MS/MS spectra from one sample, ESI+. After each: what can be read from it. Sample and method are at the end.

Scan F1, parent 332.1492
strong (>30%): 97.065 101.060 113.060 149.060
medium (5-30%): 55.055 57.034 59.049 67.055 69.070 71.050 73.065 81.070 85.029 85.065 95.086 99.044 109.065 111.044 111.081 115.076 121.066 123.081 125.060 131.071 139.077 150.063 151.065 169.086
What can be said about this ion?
Ion formula probably C18H22NO5+. Elutes at 3.9 min.
Peak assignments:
- 169.086 C9H13O3+
- 149.060 C9H9O2+
- 139.077 C8H11O2+
- 131.071 C6H11O3+
- 125.060 C7H9O2+
- 121.066 C8H9O+
- 115.076 C6H11O2+
- 113.060 C6H9O2+
- 111.081 C7H11O+
- 111.044 C6H7O2+
- 109.065 C7H9O+
- 101.060 C5H9O2+
- 99.044 C5H7O2+
- 97.065 C6H9O+
- 95.086 C7H11+
- 85.065 C5H9O+
- 85.029 C4H5O2+
- 81.070 C6H9+
- 73.065 C4H9O+
- 71.050 C4H7O+
- 69.070 C5H9+
- 67.055 C5H7+
- 59.049 C3H7O+
- 57.034 C3H5O+
- 55.055 C4H7+

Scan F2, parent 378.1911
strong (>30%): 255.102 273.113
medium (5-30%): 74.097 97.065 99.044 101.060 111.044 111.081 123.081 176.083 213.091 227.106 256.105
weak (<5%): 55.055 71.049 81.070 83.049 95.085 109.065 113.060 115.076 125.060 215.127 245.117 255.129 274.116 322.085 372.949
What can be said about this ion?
Ion formula probably C20H28NO6+. Elutes at 3.9 min.
Peak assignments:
- 273.113 C16H17O4+
- 227.106 C15H15O2+
- 213.091 C14H13O2+
- 125.060 C7H9O2+
- 113.060 C6H9O2+
- 111.081 C7H11O+
- 111.044 C6H7O2+
- 109.065 C7H9O+
- 101.060 C5H9O2+
- 99.044 C5H7O2+
- 97.065 C6H9O+
- 71.049 C4H7O+

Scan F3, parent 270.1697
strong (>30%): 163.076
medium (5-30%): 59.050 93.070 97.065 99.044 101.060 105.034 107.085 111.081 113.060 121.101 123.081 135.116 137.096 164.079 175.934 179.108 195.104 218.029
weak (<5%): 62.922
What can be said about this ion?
Ion formula probably C14H24NO4+. Elutes at 3.9 min.
Peak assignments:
- 179.108 C11H15O2+ (C3H9NO2 lost)
- 137.096 C9H13O+
- 135.116 C10H15+
- 121.101 C9H13+
- 113.060 C6H9O2+
- 111.081 C7H11O+
- 107.085 C8H11+
- 105.034 C7H5O+
- 101.060 C5H9O2+
- 99.044 C5H7O2+
- 97.065 C6H9O+
- 93.070 C7H9+
- 59.050 C3H7O+

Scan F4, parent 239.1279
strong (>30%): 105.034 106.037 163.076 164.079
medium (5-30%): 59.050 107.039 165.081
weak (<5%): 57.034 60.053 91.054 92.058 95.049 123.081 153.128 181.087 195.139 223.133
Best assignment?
Ion C13H19O4+, likely [M+H]+ of C13H18O4; structure open. Some main peaks are unassigned, so the spectrum may be mixed. Elutes at 4.0 min.

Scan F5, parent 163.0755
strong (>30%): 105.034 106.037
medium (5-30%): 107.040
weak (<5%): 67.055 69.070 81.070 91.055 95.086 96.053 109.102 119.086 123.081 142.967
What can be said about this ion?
Ion formula C10H11O2+; adduct and structure open. Possibly formed in the source. Some main peaks are unassigned, so the spectrum may be mixed. Elutes at 4.0 min.

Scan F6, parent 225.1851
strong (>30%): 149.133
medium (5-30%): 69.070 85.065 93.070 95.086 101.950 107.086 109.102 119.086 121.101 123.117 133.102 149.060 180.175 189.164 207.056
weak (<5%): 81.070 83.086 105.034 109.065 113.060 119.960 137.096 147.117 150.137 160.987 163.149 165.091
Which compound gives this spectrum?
Ion C14H25O2+, likely [M+H]+ of C14H24O2; structure open. Elutes at 4.0 min.
Peak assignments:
- 189.164 C14H21+ (2 H2O lost)
- 163.149 C12H19+ (C2H6O2 lost)
- 149.133 C11H17+ (C3H8O2 lost)
- 147.117 C11H15+ (C3H10O2 lost)
- 137.096 C9H13O+ (C5H12O lost)
- 123.117 C9H15+
- 121.101 C9H13+
- 119.086 C9H11+
- 113.060 C6H9O2+
- 109.102 C8H13+
- 107.086 C8H11+
- 95.086 C7H11+
- 93.070 C7H9+
- 85.065 C5H9O+
- 83.086 C6H11+
- 69.070 C5H9+

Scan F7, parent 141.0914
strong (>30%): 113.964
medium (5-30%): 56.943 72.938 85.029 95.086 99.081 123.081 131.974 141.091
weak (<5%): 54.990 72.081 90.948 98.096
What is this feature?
Ion C8H13O2+, likely [M+H]+ of C8H12O2; structure open. Some main peaks are unassigned, so the spectrum may be mixed. Elutes at 4.0 min.

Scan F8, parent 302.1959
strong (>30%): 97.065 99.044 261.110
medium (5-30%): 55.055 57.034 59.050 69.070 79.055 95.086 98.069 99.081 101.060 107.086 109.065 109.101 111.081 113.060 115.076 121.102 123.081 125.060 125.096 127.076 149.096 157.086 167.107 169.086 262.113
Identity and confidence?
Ion C15H28NO5+, likely [M+NH4]+ of C15H24O5; structure open. Elutes at 4.0 min.
Peak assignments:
- 169.086 C9H13O3+
- 167.107 C10H15O2+
- 157.086 C8H13O3+
- 149.096 C10H13O+
- 127.076 C7H11O2+
- 125.096 C8H13O+
- 125.060 C7H9O2+
- 121.102 C9H13+
- 115.076 C6H11O2+
- 113.060 C6H9O2+
- 111.081 C7H11O+
- 109.101 C8H13+
- 109.065 C7H9O+
- 107.086 C8H11+
- 101.060 C5H9O2+
- 99.081 C6H11O+
- 99.044 C5H7O2+
- 97.065 C6H9O+
- 95.086 C7H11+
- 79.055 C6H7+
- 69.070 C5H9+
- 59.050 C3H7O+
- 57.034 C3H5O+
- 55.055 C4H7+

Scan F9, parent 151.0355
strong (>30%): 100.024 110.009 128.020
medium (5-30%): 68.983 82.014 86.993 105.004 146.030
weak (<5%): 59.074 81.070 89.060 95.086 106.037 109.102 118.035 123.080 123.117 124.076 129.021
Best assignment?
Reads as magnesium adduct ion (MgC5H7N2O2+). Elutes at 4.0 min.

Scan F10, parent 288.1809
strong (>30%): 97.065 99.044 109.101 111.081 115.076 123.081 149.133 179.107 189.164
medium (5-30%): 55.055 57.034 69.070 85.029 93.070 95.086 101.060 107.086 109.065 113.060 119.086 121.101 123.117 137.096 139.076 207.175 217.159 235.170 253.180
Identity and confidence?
Ion formula probably C14H26NO5+. Elutes at 4.1 min.
Peak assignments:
- 179.107 C11H15O2+
- 149.133 C11H17+
- 139.076 C8H11O2+
- 137.096 C9H13O+
- 123.117 C9H15+
- 121.101 C9H13+
- 119.086 C9H11+
- 115.076 C6H11O2+
- 113.060 C6H9O2+
- 111.081 C7H11O+
- 109.101 C8H13+
- 109.065 C7H9O+
- 107.086 C8H11+
- 101.060 C5H9O2+
- 99.044 C5H7O2+
- 97.065 C6H9O+
- 95.086 C7H11+
- 93.070 C7H9+
- 85.029 C4H5O2+
- 69.070 C5H9+
- 57.034 C3H5O+
- 55.055 C4H7+

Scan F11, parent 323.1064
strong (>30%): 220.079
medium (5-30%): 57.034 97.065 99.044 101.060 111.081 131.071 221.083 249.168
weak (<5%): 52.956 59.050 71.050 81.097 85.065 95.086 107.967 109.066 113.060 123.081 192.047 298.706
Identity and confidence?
Ion formula probably C15H19N2O4S+. The call may need more than this one scan. Elutes at 4.1 min.
Peak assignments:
- 220.079 C12H14NOS+
- 131.071 C6H11O3+
- 113.060 C6H9O2+
- 111.081 C7H11O+
- 101.060 C5H9O2+
- 99.044 C5H7O2+
- 97.065 C6H9O+
- 95.086 C7H11+
- 85.065 C5H9O+
- 71.050 C4H7O+
- 59.050 C3H7O+
- 57.034 C3H5O+
Candidates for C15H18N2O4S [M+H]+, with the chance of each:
- CN(C)c1cccc2c(S(=O)(=O)N(C)CC(=O)O)cccc12: 0.25
- CC(NS(=O)(=O)c1cccc2c(N(C)C)cccc12)C(=O)O: 0.12
- not listed: 0.63

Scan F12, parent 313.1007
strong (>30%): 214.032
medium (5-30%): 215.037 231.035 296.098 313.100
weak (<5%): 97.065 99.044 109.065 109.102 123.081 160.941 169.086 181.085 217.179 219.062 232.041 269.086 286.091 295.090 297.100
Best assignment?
Ion formula probably C17H17N2O2S+. Elutes at 4.2 min.
Peak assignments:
- 313.100 C17H17N2O2S+ precursor
- 296.098 C17H16N2OS+•
- 214.032 C12H8NOS+ (C5H9NO lost)

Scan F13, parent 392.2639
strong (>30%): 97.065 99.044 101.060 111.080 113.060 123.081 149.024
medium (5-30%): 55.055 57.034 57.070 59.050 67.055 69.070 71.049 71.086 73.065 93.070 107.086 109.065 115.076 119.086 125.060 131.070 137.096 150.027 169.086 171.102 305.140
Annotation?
Ion C19H38NO7+, likely [M+NH4]+ of C19H34O7; structure open. Elutes at 4.3 min.
Peak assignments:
- 171.102 C9H15O3+
- 169.086 C9H13O3+
- 149.024 C8H5O3+
- 137.096 C9H13O+
- 131.070 C6H11O3+
- 125.060 C7H9O2+
- 119.086 C9H11+
- 115.076 C6H11O2+
- 113.060 C6H9O2+
- 111.080 C7H11O+
- 109.065 C7H9O+
- 107.086 C8H11+
- 101.060 C5H9O2+
- 99.044 C5H7O2+
- 97.065 C6H9O+
- 93.070 C7H9+
- 73.065 C4H9O+
- 71.086 C5H11+
- 71.049 C4H7O+
- 69.070 C5H9+
- 67.055 C5H7+
- 59.050 C3H7O+
- 57.070 C4H9+
- 57.034 C3H5O+
- 55.055 C4H7+

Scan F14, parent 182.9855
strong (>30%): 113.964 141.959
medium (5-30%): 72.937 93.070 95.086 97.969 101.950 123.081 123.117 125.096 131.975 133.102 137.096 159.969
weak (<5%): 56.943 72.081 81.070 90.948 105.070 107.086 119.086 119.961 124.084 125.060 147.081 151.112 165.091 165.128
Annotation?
Reads as iron adduct ion (FeC5H7N2O2+). Elutes at 4.3 min.

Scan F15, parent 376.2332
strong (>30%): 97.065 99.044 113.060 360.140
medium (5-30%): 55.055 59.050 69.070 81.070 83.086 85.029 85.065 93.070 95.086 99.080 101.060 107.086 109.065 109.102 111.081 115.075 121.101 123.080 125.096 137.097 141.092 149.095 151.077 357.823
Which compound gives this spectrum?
Ion C18H34NO7+, likely [M+NH4]+ of C18H30O7; structure open. Elutes at 4.3 min.
Peak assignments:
- 151.077 C9H11O2+
- 141.092 C8H13O2+
- 137.097 C9H13O+
- 125.096 C8H13O+
- 121.101 C9H13+
- 115.075 C6H11O2+
- 113.060 C6H9O2+
- 111.081 C7H11O+
- 109.102 C8H13+
- 109.065 C7H9O+
- 107.086 C8H11+
- 101.060 C5H9O2+
- 99.080 C6H11O+
- 99.044 C5H7O2+
- 97.065 C6H9O+
- 95.086 C7H11+
- 93.070 C7H9+
- 85.065 C5H9O+
- 85.029 C4H5O2+
- 83.086 C6H11+
- 81.070 C6H9+
- 69.070 C5H9+
- 59.050 C3H7O+
- 55.055 C4H7+

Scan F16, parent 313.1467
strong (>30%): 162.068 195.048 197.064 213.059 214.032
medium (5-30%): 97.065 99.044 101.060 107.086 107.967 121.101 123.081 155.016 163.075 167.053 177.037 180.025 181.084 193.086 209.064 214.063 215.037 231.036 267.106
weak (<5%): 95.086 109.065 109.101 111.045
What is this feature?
By mass alone: 121.101 C9H13+, 107.086 C8H11+, 101.060 C5H9O2+, 99.044 C5H7O2+, 97.065 C6H9O+. Elutes at 4.3 min.

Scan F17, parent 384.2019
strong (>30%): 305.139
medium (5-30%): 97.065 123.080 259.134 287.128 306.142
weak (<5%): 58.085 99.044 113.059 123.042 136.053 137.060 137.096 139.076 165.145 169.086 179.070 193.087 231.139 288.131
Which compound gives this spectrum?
Ion formula probably C19H30NO7+. This scan alone may not settle the call. Elutes at 4.3 min.
Peak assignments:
- 305.139 C17H21O5+ (C2H9NO2 lost)
- 287.128 C17H19O4+ (C2H11NO3 lost)
- 259.134 C16H19O3+
- 231.139 C15H19O2+
- 99.044 C5H7O2+
- 97.065 C6H9O+

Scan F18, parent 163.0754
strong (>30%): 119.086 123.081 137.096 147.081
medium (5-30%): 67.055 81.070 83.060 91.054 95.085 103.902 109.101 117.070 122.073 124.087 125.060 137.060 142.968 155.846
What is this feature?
Ion formula C10H11O2+; adduct and structure open. Elutes at 4.3 min.

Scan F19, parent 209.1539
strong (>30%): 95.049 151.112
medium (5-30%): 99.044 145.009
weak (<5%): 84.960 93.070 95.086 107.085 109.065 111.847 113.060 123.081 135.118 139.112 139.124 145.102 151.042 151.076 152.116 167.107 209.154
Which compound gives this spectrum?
Ion C13H21O2+, likely [M+H]+ of C13H20O2; structure open. Elutes at 4.4 min.
Peak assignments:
- 209.154 C13H21O2+ precursor
- 151.112 C10H15O+ (C3H6O lost)
- 109.065 C7H9O+
- 99.044 C5H7O2+
- 95.049 C6H7O+

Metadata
Organism or sample type: Homo sapiens
MS platform: Q Exactive
Study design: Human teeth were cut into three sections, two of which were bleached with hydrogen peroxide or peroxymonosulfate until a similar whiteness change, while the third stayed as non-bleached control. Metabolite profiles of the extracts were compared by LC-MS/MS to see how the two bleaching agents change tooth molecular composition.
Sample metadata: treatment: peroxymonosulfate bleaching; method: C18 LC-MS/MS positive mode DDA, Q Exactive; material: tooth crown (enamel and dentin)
Data set: phase 3 300 human teeth samples
